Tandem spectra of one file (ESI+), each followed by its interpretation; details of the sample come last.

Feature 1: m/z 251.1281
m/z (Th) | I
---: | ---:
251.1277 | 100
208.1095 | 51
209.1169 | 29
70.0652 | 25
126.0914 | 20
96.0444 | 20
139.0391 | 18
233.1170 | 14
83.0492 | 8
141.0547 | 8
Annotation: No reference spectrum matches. No formula scored well. Neutral losses: H2O to 233.1170, C2H2O to 209.1169. By mass alone: 141.0547 C7H9O3+, 139.0391 C7H7O3+, 126.0914 C7H12NO+, 83.0492 C5H7O+, 70.0652 C4H8N+. It comes off at 267 s.

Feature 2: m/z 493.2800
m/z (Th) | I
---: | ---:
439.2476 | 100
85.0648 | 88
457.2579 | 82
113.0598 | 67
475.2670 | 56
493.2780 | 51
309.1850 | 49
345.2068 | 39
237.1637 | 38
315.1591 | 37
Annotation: Fragment formulas: 457.2579 C27H37O6+, 439.2476 C27H35O5+, 113.0598 C6H9O2+, 85.0648 C5H9O+. Ion C27H41O8+, likely [M+H]+ of C27H40O8; structure open. Likely class: Steroids and steroid derivatives. Estimated probability 0.84. It comes off at 267 s.

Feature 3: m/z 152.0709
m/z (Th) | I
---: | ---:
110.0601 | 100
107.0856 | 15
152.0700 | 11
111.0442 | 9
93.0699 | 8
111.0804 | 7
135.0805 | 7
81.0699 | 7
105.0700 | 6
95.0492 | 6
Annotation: Main product ions: 111.0442 C6H7O2+, 110.0601 C6H8NO+, 93.0699 C7H9+, 81.0699 C6H9+. Ion C8H10NO2+, likely [M+H]+ of C8H9NO2; structure open. Estimated probability 0.83. It comes off at 267 s.
Structure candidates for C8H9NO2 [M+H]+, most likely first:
  Acetaminophen, CC(=O)Nc1ccc(O)cc1, p=0.50
  3-Acetamidophenol, CC(=O)Nc1cccc(O)c1, p=0.13
  N-(6-oxocyclohexa-1,4-dien-1-yl)acetamide, CC(=O)NC1=CCC=CC1=O, p=0.03
  none of these, p=0.34

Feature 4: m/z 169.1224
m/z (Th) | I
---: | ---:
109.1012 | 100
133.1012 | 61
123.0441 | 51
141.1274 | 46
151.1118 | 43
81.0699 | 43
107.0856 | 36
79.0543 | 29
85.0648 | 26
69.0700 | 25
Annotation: Peaks explained: 151.1118 C10H15O+, 141.1274 C9H17O+, 133.1012 C10H13+, 109.1012 C8H13+, 107.0856 C8H11+, 81.0699 C6H9+. Ion C10H17O2+, likely [M+H]+ of C10H16O2; structure open. Likely class: Lactones. Estimated probability 0.88. It comes off at 270 s.

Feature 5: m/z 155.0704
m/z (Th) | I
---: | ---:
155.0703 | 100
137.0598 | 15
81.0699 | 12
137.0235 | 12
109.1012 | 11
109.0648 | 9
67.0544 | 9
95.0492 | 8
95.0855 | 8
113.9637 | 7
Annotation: Fragments: 137.0598 C8H9O2+, 81.0699 C6H9+. Ion C8H11O3+, likely [M+H]+ of C8H10O3; structure open. Estimated probability 0.74. It comes off at 274 s.

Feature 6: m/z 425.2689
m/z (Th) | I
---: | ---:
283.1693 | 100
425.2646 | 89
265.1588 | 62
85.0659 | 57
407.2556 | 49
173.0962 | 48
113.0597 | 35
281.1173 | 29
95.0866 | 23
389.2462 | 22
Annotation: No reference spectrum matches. No formula scored well. By mass alone: 113.0597 C6H9O2+. It comes off at 274 s.

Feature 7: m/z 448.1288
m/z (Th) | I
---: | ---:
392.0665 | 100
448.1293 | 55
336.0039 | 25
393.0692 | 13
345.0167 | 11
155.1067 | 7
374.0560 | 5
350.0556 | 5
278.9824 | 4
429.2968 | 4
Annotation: Reads as metal adduct ion. Estimated probability 0.50. It comes off at 275 s.

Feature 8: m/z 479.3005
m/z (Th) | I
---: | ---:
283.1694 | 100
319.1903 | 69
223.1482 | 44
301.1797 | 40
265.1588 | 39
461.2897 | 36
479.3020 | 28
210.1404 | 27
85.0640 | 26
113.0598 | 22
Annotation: Assigned ions: 461.2897 C27H41O6+, 319.1903 C19H27O4+, 301.1797 C19H25O3+, 223.1482 C17H19+, 113.0598 C6H9O2+, 85.0640 C5H9O+. Ion C27H43O7+, likely [M+H]+ of C27H42O7; structure open. Likely class: Steroids and steroid derivatives. Estimated probability 0.99. It comes off at 280 s.

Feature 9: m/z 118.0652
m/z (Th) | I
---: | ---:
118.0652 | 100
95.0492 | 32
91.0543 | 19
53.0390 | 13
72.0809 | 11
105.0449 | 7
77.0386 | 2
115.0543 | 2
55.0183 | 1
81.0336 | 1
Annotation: Peaks explained: 91.0543 C7H7+, 53.0390 C4H5+. Best ion formula, uncertain: C8H8N+. It comes off at 286 s.

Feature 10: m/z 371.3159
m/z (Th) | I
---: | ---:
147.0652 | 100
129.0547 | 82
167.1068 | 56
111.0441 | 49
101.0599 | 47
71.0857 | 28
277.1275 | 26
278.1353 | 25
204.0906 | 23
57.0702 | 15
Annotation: Main product ions: 147.0652 C6H11O4+, 129.0547 C6H9O3+. [M+H]+ of C22H42O4; probably Di(2-ethylhexyl) adipate, CCCCC(CC)COC(=O)CCCCC(=O)OCC(CC)CCCC or a near isomer. Likely class: Fatty Acyls. Estimated probability 0.87. It comes off at 287 s.
Structure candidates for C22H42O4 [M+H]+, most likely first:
  Di(2-ethylhexyl) adipate, CCCCC(CC)COC(=O)CCCCC(=O)OCC(CC)CCCC, p=0.41
  none of these, p=0.59

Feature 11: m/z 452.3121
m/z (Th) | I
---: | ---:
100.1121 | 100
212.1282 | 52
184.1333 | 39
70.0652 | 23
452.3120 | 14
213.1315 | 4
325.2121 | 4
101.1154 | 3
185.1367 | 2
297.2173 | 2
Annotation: Peaks explained: 212.1282 C11H18NO3+, 184.1333 C10H18NO2+, 100.1121 C6H14N+. Ion C24H42N3O5+, likely [M+H]+ of C24H41N3O5; structure open. Likely class: Peptidomimetics. Estimated probability 0.81. It comes off at 288 s.

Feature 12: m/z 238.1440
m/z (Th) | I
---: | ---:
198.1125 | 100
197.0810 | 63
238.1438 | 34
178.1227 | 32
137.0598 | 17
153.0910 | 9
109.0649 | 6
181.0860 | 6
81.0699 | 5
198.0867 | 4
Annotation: Assigned ions: 198.1125 C10H16NO3+, 181.0860 C10H13O3+, 178.1227 C11H16NO+, 153.0910 C9H13O2+, 137.0598 C8H9O2+, 109.0649 C7H9O+. Best ion formula, uncertain: C13H20NO3+. Estimated probability 0.62. It comes off at 291 s.

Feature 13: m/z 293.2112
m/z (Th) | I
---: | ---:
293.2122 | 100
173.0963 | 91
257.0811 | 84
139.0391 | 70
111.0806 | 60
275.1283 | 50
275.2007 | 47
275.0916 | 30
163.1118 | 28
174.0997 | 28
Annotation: Assigned ions: 275.2007 C18H27O2+, 163.1118 C11H15O+, 139.0391 C7H7O3+, 111.0806 C7H11O+. Composition C18H29O3+; not identified further. Estimated probability 0.98. It comes off at 292 s.

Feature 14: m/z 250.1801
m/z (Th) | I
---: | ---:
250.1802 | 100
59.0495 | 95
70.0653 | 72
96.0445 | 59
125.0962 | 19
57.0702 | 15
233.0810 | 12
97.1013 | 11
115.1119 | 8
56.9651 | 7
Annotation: Peaks explained: 70.0653 C4H8N+, 59.0495 C3H7O+. [M+H]+ of C15H23NO2; a weak lead is 1-(2,3-dihydro-1H-pyrrol-1-yl)-2-methyldec-8-ene-1,3-dione, CC=CCCCCC(=O)C(C)C(=O)N1C=CCC1 or something close to it. Estimated probability 0.50. It comes off at 292 s.
Structure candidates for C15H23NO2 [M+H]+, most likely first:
  1-(2,3-dihydro-1H-pyrrol-1-yl)-2-methyldec-8-ene-1,3-dione, CC=CCCCCC(=O)C(C)C(=O)N1C=CCC1, p=0.31
  CC=CCCCCC1=C(C)C(=O)N2CCCC2O1, p=0.07
  CC=CCCCCC1=C(C)C(=O)C2CCNC2O1, p=0.05
  none of these, p=0.57

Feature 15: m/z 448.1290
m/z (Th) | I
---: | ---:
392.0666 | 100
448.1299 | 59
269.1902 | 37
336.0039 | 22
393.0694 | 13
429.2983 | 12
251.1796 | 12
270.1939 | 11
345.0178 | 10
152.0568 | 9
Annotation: Reads as metal adduct ion. Estimated probability 0.50. It comes off at 293 s.

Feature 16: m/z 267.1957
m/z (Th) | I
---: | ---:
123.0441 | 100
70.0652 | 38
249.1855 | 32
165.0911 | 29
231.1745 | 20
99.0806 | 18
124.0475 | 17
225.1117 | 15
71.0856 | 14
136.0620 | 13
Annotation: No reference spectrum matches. No formula scored well. Neutral losses: H2O to 249.1855, 2 H2O to 231.1745. By mass alone: 123.0441 C7H7O2+, 99.0806 C6H11O+, 71.0856 C5H11+. It comes off at 297 s.

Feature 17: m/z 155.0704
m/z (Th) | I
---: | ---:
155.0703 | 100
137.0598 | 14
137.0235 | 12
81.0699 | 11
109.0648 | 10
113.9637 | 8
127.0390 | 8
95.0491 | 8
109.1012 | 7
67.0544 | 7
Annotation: Fragment formulas: 137.0598 C8H9O2+, 127.0390 C6H7O3+, 109.0648 C7H9O+, 81.0699 C6H9+. Ion C8H11O3+, likely [M+H]+ of C8H10O3; structure open. Estimated probability 0.74. It comes off at 303 s.

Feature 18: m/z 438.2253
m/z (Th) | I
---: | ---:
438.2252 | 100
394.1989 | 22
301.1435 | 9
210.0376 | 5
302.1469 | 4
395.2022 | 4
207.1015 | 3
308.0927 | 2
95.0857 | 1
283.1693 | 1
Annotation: Ion C24H33NNaO5+, likely [M+Na]+ of C24H33NO5; structure open. This scan alone may not settle the call. Estimated probability 0.87. It comes off at 307 s.

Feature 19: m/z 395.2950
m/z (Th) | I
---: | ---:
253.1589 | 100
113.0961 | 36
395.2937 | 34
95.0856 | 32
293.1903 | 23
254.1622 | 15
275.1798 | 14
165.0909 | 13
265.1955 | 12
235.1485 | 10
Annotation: Best ion formula, uncertain: C27H39O2+. This scan alone may not settle the call. Estimated probability 0.80. It comes off at 308 s.

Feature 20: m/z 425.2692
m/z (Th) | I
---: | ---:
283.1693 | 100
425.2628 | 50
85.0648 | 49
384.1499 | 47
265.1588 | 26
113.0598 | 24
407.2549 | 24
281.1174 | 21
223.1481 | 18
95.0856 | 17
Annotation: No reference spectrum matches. No formula scored well. By mass alone: 113.0598 C6H9O2+, 95.0856 C7H11+, 85.0648 C5H9O+. It comes off at 310 s.

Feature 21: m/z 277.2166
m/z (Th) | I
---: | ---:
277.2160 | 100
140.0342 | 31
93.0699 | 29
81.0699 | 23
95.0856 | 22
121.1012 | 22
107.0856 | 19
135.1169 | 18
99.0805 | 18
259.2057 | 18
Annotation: Assigned ions: 121.1012 C9H13+, 95.0856 C7H11+, 93.0699 C7H9+, 81.0699 C6H9+. Composition C18H29O2+; not identified further. May be an in-source fragment. Estimated probability 1.00. It comes off at 313 s.

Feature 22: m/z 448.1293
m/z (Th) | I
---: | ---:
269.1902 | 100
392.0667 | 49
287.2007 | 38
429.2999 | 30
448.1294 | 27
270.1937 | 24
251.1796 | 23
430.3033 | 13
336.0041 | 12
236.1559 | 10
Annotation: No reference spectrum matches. No formula scored well. Neutral losses: C4H8 to 392.0667. It comes off at 315 s.

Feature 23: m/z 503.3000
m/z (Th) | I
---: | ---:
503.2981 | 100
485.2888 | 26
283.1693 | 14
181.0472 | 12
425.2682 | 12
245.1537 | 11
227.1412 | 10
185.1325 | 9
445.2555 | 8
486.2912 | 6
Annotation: Ion C29H43O7+, likely [M+H]+ of C29H42O7; structure open. This scan alone may not settle the call. Estimated probability 0.71. It comes off at 316 s.

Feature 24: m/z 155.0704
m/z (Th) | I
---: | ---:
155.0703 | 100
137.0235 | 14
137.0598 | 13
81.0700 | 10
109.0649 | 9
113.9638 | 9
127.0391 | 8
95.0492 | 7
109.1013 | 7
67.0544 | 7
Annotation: Assigned ions: 137.0598 C8H9O2+, 127.0391 C6H7O3+, 109.0649 C7H9O+, 95.0492 C6H7O+, 81.0700 C6H9+, 67.0544 C5H7+. Ion C8H11O3+, likely [M+H]+ of C8H10O3; structure open. Estimated probability 0.74. It comes off at 320 s.

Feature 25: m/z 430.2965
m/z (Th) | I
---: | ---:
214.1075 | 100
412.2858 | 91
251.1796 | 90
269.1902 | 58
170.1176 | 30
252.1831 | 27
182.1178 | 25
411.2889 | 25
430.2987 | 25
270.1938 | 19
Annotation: Assigned ions: 412.2858 C26H38NO3+, 251.1796 C19H23+, 214.1075 C10H16NO4+. [M+H]+ of C26H39NO4; best candidate, uncertain: CCC(C)c1c(O)c(C(=O)C2C3C(C)CC(C)CC3C=CC2C2(C)OC2C)c(O)n1C. Estimated probability 0.53. It comes off at 326 s.
Structure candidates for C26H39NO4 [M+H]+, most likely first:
  CCC(C)c1c(O)c(C(=O)C2C3C(C)CC(C)CC3C=CC2C2(C)OC2C)c(O)n1C, p=0.53
  C=C(C(C)O)C1C=CC2CC(C)CC(C)C2C1C(O)=C1C(=O)C(C(C)CC)N(C)C1=O, p=0.06
  CC1=CC2CC(C)CC(C)C2C(C(=O)C2=C(O)C(C(C)C)N(C)C2=O)C1C1(C)OC1C, p=0.05
  CC(C)CC1C(=O)C(=C(O)C2C3C(C)CC(C)CC3C=CC2C2(C)OC2C)C(=O)N1C, p=0.03
  none of these, p=0.33

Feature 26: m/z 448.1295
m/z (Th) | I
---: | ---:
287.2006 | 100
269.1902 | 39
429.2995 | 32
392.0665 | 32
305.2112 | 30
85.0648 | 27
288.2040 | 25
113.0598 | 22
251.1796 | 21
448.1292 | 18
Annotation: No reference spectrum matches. No formula scored well. Neutral losses: C4H8 to 392.0665. By mass alone: 113.0598 C6H9O2+, 85.0648 C5H9O+. It comes off at 328 s.

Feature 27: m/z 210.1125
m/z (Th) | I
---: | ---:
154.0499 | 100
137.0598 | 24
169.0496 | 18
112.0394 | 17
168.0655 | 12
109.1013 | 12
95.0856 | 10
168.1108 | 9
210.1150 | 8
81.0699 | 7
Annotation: Fragments: 154.0499 C7H8NO3+, 137.0598 C8H9O2+. Ion C11H16NO3+, likely [M+H]+ of C11H15NO3; structure open. Estimated probability 0.79. It comes off at 333 s.

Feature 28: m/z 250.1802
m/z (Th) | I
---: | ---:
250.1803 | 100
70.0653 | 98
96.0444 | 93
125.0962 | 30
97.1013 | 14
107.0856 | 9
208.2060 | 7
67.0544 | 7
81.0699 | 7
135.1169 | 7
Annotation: Assigned ions: 125.0962 C8H13O+, 96.0444 C5H6NO+, 70.0653 C4H8N+. [M+H]+ of C15H23NO2; best candidate, uncertain: 1-(2,3-dihydro-1H-pyrrol-1-yl)-2-methyldec-8-ene-1,3-dione, CC=CCCCCC(=O)C(C)C(=O)N1C=CCC1. Likely class: Organooxygen compounds. Estimated probability 0.50. It comes off at 333 s.
Structure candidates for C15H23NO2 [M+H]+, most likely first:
  1-(2,3-dihydro-1H-pyrrol-1-yl)-2-methyldec-8-ene-1,3-dione, CC=CCCCCC(=O)C(C)C(=O)N1C=CCC1, p=0.50
  none of these, p=0.50

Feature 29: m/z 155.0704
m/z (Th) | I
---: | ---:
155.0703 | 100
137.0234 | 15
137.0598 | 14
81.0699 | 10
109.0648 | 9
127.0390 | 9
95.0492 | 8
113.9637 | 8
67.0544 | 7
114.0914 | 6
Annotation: Assigned ions: 137.0598 C8H9O2+, 109.0648 C7H9O+, 81.0699 C6H9+. Ion C8H11O3+, likely [M+H]+ of C8H10O3; structure open. Estimated probability 0.74. It comes off at 335 s.

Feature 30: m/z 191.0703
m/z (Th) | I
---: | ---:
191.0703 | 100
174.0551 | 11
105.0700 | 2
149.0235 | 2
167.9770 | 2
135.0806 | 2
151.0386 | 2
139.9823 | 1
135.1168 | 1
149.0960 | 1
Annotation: Best ion formula, uncertain: C11H11O3+. This scan alone may not settle the call. It comes off at 340 s.

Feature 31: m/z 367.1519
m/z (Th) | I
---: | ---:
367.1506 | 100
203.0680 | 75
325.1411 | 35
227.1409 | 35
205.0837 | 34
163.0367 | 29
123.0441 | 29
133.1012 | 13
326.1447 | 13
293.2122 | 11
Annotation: Main product ions: 325.1411 C18H22NaO4+, 227.1409 C14H20NaO+, 205.0837 C10H14NaO3+, 203.0680 C10H12NaO3+, 163.0367 C7H8NaO3+, 123.0441 C7H7O2+. Ion C20H24NaO5+, likely [M+Na]+ of C20H24O5; structure open. Estimated probability 0.81. It comes off at 342 s.

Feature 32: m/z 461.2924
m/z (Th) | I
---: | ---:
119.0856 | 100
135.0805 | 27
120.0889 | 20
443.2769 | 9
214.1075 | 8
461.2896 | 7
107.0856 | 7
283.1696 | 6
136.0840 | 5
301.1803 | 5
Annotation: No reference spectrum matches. No formula scored well. By mass alone: 135.0805 C9H11O+, 119.0856 C9H11+, 107.0856 C8H11+. It comes off at 342 s.

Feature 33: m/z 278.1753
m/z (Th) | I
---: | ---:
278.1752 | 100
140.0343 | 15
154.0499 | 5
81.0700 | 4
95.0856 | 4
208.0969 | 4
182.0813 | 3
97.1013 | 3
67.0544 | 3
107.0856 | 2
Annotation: Assigned ions: 154.0499 C7H8NO3+, 140.0343 C6H6NO3+, 81.0700 C6H9+. Ion C16H24NO3+, likely [M+H]+ of C16H23NO3; structure open. Estimated probability 0.88. It comes off at 347 s.
Structure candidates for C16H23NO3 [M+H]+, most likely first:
  Cordypyridone B, C=CC1(C)CC(C)CC(C)C1c1c(O)ccn(O)c1=O, p=0.33
  CC1CC(C)C2c3c(ccn(O)c3=O)OC(C)C2(C)C1, p=0.16
  C=CCC1CC(C)CC(C)C1c1c(O)ccn(O)c1=O, p=0.12
  Hypocrellutin A, CC1CC(C)C2c3c(ccn(O)c3=O)OC(C)(C1)C2C, p=0.10
  none of these, p=0.29

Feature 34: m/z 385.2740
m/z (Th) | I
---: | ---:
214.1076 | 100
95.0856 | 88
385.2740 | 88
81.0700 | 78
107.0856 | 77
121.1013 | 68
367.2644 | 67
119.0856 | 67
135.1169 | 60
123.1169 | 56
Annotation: Fragments: 367.2644 C25H35O2+, 121.1013 C9H13+, 119.0856 C9H11+, 107.0856 C8H11+, 95.0856 C7H11+, 81.0700 C6H9+. Composition C25H37O3+; not identified further. Estimated probability 0.93. It comes off at 347 s.

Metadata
Sample origin: Alternaria
Instrument: Q Exactive
Sample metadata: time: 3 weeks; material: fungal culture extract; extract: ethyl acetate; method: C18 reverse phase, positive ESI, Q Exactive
Study: Chemical and Genetic Fungal Diversity
